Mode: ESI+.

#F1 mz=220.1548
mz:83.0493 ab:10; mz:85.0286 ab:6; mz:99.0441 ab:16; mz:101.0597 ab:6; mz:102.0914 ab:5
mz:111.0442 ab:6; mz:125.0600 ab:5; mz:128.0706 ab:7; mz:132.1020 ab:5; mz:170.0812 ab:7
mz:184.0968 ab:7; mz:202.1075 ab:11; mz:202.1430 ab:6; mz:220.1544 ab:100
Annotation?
C10H22NO4+; most likely C10H21NO4 as [M+H]+. No structure assigned. Observed at 0.9 min.
Assigned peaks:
- 83.0493: C5H7O+
- 85.0286: C4H5O2+
- 99.0441: C5H7O2+
- 101.0597: C5H9O2+
- 102.0914: C5H12NO+
- 111.0442: C6H7O2+
- 125.0600: C7H9O2+ (C3H13NO2 lost)
- 132.1020: C6H14NO2+ (C4H8O2 lost)
- 202.1430: C10H20NO3+ (H2O lost)
- 220.1544: C10H22NO4+ precursor

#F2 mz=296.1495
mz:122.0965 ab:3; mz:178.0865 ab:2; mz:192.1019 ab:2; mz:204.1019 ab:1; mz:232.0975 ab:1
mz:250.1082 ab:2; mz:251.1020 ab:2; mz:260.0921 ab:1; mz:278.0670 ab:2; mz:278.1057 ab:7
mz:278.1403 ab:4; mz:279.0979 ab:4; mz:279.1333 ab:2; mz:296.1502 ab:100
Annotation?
The ion is C15H22NO5+. This ion alone may not settle the call. Observed at 1.3 min.

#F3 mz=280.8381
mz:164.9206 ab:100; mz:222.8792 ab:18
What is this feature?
Likely inorganic or metal-containing ion. Observed at 0.7 min.

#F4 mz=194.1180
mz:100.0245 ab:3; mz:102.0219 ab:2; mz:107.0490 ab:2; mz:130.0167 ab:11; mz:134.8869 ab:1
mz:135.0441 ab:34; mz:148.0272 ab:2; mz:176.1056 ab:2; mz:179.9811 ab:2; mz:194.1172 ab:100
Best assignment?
Ion formula probably C11H16NO2+. Observed at 0.7 min.
Ranked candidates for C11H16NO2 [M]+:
- (4-carboxyphenyl)methyl-trimethylazanium, C[N+](C)(C)Cc1ccc(C(=O)O)cc1 0.26
- none of these 0.74
Assigned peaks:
- 107.0490: C7H7O+ (C4H9NO lost)
- 135.0441: C8H7O2+ (C3H9N lost)
- 194.1172: C11H16NO2+ precursor

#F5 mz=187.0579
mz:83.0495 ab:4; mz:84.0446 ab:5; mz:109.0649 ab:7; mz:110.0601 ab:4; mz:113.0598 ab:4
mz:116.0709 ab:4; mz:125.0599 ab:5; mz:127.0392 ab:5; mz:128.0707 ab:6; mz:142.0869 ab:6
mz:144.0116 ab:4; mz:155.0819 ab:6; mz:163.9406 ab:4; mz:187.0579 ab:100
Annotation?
The ion is C6H12NaO5+. This scan alone may not settle the call. Observed at 0.9 min.

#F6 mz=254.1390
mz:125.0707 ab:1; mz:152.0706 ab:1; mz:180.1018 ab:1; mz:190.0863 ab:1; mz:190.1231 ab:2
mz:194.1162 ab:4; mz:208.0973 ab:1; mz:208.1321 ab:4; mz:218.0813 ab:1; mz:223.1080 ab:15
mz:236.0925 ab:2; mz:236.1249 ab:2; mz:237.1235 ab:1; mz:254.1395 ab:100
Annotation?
The ion is C13H20NO4+. This ion alone may not settle the call. Observed at 1.0 min.

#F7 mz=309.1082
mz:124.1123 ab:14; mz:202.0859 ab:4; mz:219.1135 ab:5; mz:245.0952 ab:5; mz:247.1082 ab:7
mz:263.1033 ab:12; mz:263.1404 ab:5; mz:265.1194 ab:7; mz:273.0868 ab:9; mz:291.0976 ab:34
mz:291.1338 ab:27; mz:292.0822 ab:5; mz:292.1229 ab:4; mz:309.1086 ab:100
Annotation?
C14H17N2O6+; most likely C14H16N2O6 as [M+H]+. No structure assigned. Observed at 1.3 min.
Ranked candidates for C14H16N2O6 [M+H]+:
- Indicaxanthin, O=C([O-])C1=CC(=CC=[N+]2CCCC2C(=O)O)CC(C(=O)O)N1 0.12
- none of these 0.88
Assigned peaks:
- 124.1123: C8H14N+
- 202.0859: C12H12NO2+
- 219.1135: C12H15N2O2+ (C2H2O4 lost)
- 247.1082: C13H15N2O3+ (CH2O3 lost)
- 263.1033: C13H15N2O4+ (CH2O2 lost)
- 265.1194: C13H17N2O4+ (CO2 lost)
- 273.0868: C14H13N2O4+ (2 H2O lost)
- 291.0976: C14H15N2O5+ (H2O lost)
- 292.0822: C14H14NO6+ (NH3 lost)
- 309.1086: C14H17N2O6+ precursor

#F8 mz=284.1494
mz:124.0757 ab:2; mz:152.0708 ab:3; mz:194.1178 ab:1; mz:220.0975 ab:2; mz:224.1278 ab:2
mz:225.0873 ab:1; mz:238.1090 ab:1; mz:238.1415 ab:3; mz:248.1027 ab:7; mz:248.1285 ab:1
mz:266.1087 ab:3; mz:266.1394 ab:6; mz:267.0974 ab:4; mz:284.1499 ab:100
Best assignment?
The ion is C14H22NO5+. This ion alone may not settle the call. Observed at 1.1 min.
Assigned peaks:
- 124.0757: C7H10NO+
- 152.0708: C8H10NO2+
- 194.1178: C11H16NO2+ (C3H6O3 lost)
- 220.0975: C12H14NO3+ (C2H8O2 lost)
- 224.1278: C12H18NO3+ (C2H4O2 lost)
- 248.1285: C14H18NO3+ (2 H2O lost)
- 266.1394: C14H20NO4+ (H2O lost)
- 284.1499: C14H22NO5+ precursor

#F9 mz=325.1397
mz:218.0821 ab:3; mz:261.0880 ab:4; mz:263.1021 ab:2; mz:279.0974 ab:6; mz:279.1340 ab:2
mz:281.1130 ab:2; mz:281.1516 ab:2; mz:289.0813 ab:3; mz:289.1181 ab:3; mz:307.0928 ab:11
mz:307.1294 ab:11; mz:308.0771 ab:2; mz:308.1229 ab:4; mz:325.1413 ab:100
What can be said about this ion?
C15H21N2O6+; most likely C15H20N2O6 as [M+H]+. No structure assigned. Observed at 1.0 min.
Assigned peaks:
- 218.0821: C12H12NO3+
- 261.0880: C13H13N2O4+ (C2H8O2 lost)
- 263.1021: C13H15N2O4+ (C2H6O2 lost)
- 279.0974: C13H15N2O5+ (C2H6O lost)
- 279.1340: C14H19N2O4+ (CH2O2 lost)
- 281.1130: C13H17N2O5+ (C2H4O lost)
- 289.1181: C15H17N2O4+ (2 H2O lost)
- 307.1294: C15H19N2O5+ (H2O lost)
- 325.1413: C15H21N2O6+ precursor

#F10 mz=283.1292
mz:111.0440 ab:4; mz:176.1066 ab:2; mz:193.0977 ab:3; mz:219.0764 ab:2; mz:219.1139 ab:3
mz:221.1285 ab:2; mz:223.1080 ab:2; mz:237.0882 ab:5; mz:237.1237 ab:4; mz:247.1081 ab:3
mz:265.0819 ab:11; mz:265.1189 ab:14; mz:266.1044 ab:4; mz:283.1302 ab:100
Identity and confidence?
Ion formula probably C13H19N2O5+. Observed at 1.1 min.
Assigned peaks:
- 111.0440: C6H7O2+
- 176.1066: C11H14NO+
- 193.0977: C10H13N2O2+ (C3H6O3 lost)
- 219.0764: C11H11N2O3+ (C2H8O2 lost)
- 219.1139: C12H15N2O2+ (CH2O2 + H2O lost)
- 221.1285: C12H17N2O2+ (CH2O3 lost)
- 223.1080: C11H15N2O3+ (C2H4O2 lost)
- 237.1237: C12H17N2O3+ (CH2O2 lost)
- 247.1081: C13H15N2O3+ (2 H2O lost)
- 265.1189: C13H17N2O4+ (H2O lost)
- 283.1302: C13H19N2O5+ precursor

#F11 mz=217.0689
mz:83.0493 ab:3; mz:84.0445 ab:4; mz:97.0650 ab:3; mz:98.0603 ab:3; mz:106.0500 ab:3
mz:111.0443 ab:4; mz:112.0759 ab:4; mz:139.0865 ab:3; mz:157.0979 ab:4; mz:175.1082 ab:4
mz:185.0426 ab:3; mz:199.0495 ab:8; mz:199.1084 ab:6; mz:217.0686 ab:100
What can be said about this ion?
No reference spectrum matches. Formula: undetermined. Neutral losses: CH4O to 185.0426. Low-mass fragments fit 112.0759 C6H10NO+, 106.0500 C3H8NO3+, 98.0603 C5H8NO+, 84.0445 C4H6NO+, 83.0493 C5H7O+. Observed at 0.9 min.

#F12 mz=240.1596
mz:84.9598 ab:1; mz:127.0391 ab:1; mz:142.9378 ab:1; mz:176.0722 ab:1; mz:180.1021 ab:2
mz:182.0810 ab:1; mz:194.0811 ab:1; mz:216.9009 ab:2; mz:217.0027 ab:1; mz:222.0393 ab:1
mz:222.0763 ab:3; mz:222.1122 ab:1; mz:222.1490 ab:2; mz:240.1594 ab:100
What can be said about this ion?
C13H22NO3+; most likely C13H21NO3 as [M+H]+. No structure assigned. Observed at 0.8 min.

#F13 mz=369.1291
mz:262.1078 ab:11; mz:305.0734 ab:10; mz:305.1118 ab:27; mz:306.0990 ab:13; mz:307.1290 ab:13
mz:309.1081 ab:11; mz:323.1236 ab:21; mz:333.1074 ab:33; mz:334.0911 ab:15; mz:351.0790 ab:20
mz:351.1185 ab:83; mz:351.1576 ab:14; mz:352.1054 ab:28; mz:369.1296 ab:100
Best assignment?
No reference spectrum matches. Formula: undetermined. Neutral losses: H2O to 351.1185, H2O + NH3 to 334.0911, 2 H2O to 333.1074, CH2O2 to 323.1236. Observed at 1.3 min.

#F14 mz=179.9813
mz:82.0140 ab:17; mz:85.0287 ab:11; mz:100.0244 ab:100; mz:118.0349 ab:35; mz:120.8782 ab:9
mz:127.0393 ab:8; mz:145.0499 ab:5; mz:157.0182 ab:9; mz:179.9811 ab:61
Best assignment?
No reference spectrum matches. Formula: undetermined. Neutral losses: SO3 to 100.0244. Observed at 0.8 min.

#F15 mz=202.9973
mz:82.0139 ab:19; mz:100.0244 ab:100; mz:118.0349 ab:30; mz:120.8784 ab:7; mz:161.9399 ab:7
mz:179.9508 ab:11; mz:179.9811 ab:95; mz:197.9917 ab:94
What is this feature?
Likely magnesium adduct ion: MgC4H7N2O4S+. Observed at 0.7 min.

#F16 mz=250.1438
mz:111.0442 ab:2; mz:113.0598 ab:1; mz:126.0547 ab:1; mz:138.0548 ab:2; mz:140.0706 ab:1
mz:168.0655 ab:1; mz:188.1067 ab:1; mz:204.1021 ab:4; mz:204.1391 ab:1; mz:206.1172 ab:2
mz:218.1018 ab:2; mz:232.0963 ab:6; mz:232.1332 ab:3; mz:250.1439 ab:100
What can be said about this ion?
The ion is C14H20NO3+. Observed at 1.3 min.
Assigned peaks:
- 111.0442: C6H7O2+
- 113.0598: C6H9O2+
- 126.0547: C6H8NO2+
- 138.0548: C7H8NO2+
- 140.0706: C7H10NO2+
- 168.0655: C8H10NO3+ (C6H10 lost)
- 188.1067: C12H14NO+ (C2H6O2 lost)
- 204.1021: C12H14NO2+ (C2H6O lost)
- 204.1391: C13H18NO+ (CH2O2 lost)
- 206.1172: C12H16NO2+ (C2H4O lost)
- 232.1332: C14H18NO2+ (H2O lost)
- 250.1439: C14H20NO3+ precursor

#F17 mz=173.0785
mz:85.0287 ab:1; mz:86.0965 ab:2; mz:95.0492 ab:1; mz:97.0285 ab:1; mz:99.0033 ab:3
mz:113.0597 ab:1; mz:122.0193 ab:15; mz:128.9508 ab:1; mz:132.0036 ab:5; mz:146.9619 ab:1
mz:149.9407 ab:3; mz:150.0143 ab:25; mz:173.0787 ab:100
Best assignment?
Ion formula probably C6H14NaO4+. Observed at 1.0 min.

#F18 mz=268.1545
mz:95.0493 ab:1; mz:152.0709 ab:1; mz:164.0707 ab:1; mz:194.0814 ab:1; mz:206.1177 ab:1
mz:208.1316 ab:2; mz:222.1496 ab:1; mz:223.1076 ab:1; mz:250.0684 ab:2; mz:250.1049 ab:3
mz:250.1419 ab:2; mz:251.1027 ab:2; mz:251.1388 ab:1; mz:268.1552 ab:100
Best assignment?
Ion formula probably C14H22NO4+. This scan alone may not settle the call. Observed at 1.1 min.

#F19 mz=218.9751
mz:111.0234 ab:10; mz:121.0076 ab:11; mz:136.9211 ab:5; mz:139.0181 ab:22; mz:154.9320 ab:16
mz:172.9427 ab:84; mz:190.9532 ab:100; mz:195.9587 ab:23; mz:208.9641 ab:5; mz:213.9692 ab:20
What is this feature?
Likely inorganic or metal-containing ion. Observed at 0.9 min.

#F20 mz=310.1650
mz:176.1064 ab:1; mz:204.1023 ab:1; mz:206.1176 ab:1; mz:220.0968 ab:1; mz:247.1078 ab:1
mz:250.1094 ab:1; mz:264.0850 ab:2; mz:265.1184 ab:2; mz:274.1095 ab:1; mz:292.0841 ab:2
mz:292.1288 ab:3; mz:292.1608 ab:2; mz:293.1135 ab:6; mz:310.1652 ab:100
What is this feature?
Ion formula probably C16H24NO5+. This ion alone may not settle the call. Observed at 1.3 min.

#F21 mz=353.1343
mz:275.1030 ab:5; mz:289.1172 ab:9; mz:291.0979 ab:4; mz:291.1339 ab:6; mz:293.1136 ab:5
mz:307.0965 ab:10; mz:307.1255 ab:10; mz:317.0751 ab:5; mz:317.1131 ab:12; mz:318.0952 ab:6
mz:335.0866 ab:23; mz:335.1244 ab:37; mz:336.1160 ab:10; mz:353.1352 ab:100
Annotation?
Ion formula probably C16H21N2O7+. Observed at 1.2 min.

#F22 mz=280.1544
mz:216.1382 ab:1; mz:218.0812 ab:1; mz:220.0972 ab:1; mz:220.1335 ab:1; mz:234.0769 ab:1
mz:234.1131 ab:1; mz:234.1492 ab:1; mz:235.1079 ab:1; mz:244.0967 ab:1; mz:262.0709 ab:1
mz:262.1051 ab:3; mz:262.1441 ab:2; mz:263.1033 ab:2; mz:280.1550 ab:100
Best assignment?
The ion is C15H22NO4+. Observed at 1.3 min.
Assigned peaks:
- 216.1382: C14H18NO+ (CH2O2 + H2O lost)
- 218.0812: C12H12NO3+ (C3H10O lost)
- 220.0972: C12H14NO3+ (C3H8O lost)
- 220.1335: C13H18NO2+ (C2H4O2 lost)
- 234.1131: C13H16NO3+ (C2H6O lost)
- 234.1492: C14H20NO2+ (CH2O2 lost)
- 262.1441: C15H20NO3+ (H2O lost)
- 280.1550: C15H22NO4+ precursor

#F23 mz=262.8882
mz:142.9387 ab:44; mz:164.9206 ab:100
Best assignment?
Likely inorganic or metal-containing ion. Observed at 0.8 min.

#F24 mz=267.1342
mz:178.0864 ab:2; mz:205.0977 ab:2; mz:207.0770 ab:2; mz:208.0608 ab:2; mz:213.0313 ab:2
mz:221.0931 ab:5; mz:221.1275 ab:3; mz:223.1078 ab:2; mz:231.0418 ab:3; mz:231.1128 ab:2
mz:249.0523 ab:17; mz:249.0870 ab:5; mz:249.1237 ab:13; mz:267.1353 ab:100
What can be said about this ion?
Ion formula probably C13H19N2O4+. This scan alone may not settle the call. Observed at 1.4 min.

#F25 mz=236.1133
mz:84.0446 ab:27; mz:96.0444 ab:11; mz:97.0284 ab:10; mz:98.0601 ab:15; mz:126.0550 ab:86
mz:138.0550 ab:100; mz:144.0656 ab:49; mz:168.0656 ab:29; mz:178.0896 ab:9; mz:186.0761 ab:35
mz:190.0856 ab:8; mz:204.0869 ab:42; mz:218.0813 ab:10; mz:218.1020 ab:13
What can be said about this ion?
[M+H]+ of C9H17NO6; probably Methyl 2-acetamido-2-deoxy-glucopyranoside, COC1OC(CO)C(O)C(O)C1NC(C)=O or a near isomer. Class: Organooxygen compounds. Observed at 0.9 min.
Assigned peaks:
- 84.0446: C4H6NO+
- 96.0444: C5H6NO+
- 97.0284: C5H5O2+
- 98.0601: C5H8NO+
- 126.0550: C6H8NO2+
- 138.0550: C7H8NO2+ (C2H10O4 lost)
- 144.0656: C6H10NO3+ (C3H8O3 lost)
- 168.0656: C8H10NO3+ (CH8O3 lost)
- 186.0761: C8H12NO4+ (CH6O2 lost)
- 204.0869: C8H14NO5+ (CH4O lost)
- 218.1020: C9H16NO5+ (H2O lost)

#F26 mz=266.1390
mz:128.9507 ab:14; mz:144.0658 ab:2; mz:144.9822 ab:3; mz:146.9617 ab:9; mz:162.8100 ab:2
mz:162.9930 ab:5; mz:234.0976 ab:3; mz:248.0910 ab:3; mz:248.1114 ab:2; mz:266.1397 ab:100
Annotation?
Ion formula probably C14H20NO4+. This scan alone may not settle the call. Observed at 0.8 min.

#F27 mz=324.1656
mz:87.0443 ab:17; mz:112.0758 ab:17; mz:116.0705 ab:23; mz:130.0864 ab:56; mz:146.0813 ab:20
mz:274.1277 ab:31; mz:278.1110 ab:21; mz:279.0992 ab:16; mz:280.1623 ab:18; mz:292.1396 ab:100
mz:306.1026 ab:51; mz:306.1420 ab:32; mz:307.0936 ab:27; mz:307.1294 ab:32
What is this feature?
Ion formula probably C13H26NO8+. Observed at 1.0 min.
Assigned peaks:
- 87.0443: C4H7O2+
- 112.0758: C6H10NO+
- 116.0705: C5H10NO2+
- 130.0864: C6H12NO2+
- 146.0813: C6H12NO3+
- 292.1396: C12H22NO7+ (CH4O lost)

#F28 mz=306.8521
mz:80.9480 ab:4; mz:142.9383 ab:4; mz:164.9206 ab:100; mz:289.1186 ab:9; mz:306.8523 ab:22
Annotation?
Likely inorganic or metal-containing ion. Observed at 0.7 min.

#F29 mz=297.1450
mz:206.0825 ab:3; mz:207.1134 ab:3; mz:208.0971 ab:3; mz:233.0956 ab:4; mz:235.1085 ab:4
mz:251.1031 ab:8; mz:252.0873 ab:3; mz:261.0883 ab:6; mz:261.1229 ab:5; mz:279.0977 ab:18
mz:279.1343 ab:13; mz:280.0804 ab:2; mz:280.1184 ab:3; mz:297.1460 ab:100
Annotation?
Ion formula probably C14H21N2O5+. This ion alone may not settle the call. Observed at 1.2 min.
Assigned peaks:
- 207.1134: C11H15N2O2+ (C3H6O3 lost)
- 208.0971: C11H14NO3+ (C3H7NO2 lost)
- 235.1085: C12H15N2O3+ (C2H6O2 lost)
- 251.1031: C12H15N2O4+ (C2H6O lost)
- 252.0873: C12H14NO5+ (C2H7N lost)
- 261.1229: C14H17N2O3+ (2 H2O lost)
- 279.1343: C14H19N2O4+ (H2O lost)
- 280.1184: C14H18NO5+ (NH3 lost)
- 297.1460: C14H21N2O5+ precursor

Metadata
Source given for the study: environmental samples
Instrument: Q Exactive
Study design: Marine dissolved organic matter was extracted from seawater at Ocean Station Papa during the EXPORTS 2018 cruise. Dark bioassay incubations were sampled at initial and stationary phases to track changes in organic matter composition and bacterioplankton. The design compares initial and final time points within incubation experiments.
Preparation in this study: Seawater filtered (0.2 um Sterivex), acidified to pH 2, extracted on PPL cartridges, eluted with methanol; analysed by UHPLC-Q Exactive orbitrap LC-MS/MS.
Sample: extract: PPL solid-phase extraction, methanol eluate; material: seawater dissolved organic matter extract
Project: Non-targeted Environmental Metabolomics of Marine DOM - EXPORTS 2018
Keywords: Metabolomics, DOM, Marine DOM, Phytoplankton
